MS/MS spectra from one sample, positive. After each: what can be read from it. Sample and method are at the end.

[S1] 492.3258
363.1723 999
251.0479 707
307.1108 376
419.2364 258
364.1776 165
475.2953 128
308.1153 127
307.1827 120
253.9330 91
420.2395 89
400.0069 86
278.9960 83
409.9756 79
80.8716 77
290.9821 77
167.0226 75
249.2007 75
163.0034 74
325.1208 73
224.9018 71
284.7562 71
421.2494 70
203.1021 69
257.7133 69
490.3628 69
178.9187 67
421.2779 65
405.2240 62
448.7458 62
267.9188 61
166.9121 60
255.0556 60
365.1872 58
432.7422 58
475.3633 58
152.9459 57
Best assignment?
Tentatively bis(2,4-ditert-butylphenyl) hydrogen phosphate, CC(C)(C)c1ccc(OP(=O)(O)Oc2ccc(C(C)(C)C)cc2C(C)(C)C)c(C(C)(C)C)c1 (C28H43O4P, [M+NH4]+). Likely class: Organic phosphoric acids and derivatives. This scan alone may not settle the call. Confidence 0.58. RT = 520 s.
Structure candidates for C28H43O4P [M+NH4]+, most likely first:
bis(2,4-ditert-butylphenyl) hydrogen phosphate, CC(C)(C)c1ccc(OP(=O)(O)Oc2ccc(C(C)(C)C)cc2C(C)(C)C)c(C(C)(C)C)c1 (0.58)
bis(2,6-ditert-butylphenyl) hydrogen phosphate, CC(C)(C)c1cccc(C(C)(C)C)c1OP(=O)(O)Oc1c(C(C)(C)C)cccc1C(C)(C)C (0.03)
bis(3,5-ditert-butylphenyl) hydrogen phosphate, CC(C)(C)c1cc(OP(=O)(O)Oc2cc(C(C)(C)C)cc(C(C)(C)C)c2)cc(C(C)(C)C)c1 (0.03)
none of these (0.36)

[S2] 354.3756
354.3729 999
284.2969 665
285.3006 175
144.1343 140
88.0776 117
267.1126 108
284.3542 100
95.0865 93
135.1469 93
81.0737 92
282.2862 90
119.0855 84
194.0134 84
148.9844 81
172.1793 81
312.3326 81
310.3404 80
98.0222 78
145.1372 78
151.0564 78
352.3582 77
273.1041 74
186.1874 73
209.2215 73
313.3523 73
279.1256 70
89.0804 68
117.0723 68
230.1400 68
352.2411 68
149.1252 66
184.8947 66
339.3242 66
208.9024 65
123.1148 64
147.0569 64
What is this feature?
Tentative composition C23H48NO+. This scan alone may not settle the call. RT = 596 s

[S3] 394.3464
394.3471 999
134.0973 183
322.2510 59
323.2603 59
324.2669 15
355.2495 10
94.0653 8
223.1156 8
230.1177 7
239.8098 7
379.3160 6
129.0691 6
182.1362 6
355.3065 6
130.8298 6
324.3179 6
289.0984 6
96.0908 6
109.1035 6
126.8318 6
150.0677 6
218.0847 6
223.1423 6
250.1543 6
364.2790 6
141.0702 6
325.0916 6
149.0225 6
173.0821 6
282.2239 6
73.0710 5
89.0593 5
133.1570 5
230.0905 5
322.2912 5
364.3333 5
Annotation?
Main product ions: 322.2510 C23H32N+, 134.0973 C9H12N+. Tentatively DODPA, CC(C)(C)CC(C)(C)c1ccc(Nc2ccc(C(C)(C)CC(C)(C)C)cc2)cc1 (C28H43N, [M+H]+). Likely class: Benzene and substituted derivatives. Confidence 0.67. RT = 609 s.
Structure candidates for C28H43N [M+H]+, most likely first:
DODPA, CC(C)(C)CC(C)(C)c1ccc(Nc2ccc(C(C)(C)CC(C)(C)C)cc2)cc1 (0.67)
CCCCCC(C)(C)c1ccc(Nc2ccc(C(C)(C)CCCCC)cc2)cc1 (0.12)
CCC(C)(C)C(C)(C)c1ccc(Nc2ccc(C(C)(C)C(C)(C)CC)cc2)cc1 (0.04)
none of these (0.17)

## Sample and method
Sample origin: Homo sapiens
Instrument: maXis
Sample metadata: material: breast milk; method: RPLC positive mode, maXis impact HD
Dataset: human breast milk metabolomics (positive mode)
